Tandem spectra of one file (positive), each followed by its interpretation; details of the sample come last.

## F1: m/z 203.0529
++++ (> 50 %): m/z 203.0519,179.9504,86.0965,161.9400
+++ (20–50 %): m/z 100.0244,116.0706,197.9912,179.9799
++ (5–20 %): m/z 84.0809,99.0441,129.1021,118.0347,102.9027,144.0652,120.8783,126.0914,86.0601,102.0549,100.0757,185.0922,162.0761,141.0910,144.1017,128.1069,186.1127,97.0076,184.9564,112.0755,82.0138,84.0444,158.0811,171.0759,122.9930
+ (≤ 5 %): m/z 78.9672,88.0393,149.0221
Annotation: Small ions: 84.0444 C4H6NO+. tR 39 s.

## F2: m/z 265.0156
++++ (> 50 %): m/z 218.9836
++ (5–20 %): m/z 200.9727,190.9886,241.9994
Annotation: Likely metal adduct ion. Estimated probability 0.66. tR 35 s.

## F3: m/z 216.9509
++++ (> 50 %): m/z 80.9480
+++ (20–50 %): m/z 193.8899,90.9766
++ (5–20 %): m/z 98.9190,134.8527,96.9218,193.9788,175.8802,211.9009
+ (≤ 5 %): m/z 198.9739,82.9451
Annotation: Likely inorganic or metal-containing ion. Estimated probability 0.80. tR 37 s.

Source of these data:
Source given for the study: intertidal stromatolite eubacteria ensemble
Acquired on: Q Exactive
Study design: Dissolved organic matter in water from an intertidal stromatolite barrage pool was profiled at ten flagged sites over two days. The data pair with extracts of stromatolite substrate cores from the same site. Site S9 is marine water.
Extract: methanol (100%)
Material: pool water (dissolved organic matter)
Method: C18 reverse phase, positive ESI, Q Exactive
Setting: marine water
Site: S9
Study: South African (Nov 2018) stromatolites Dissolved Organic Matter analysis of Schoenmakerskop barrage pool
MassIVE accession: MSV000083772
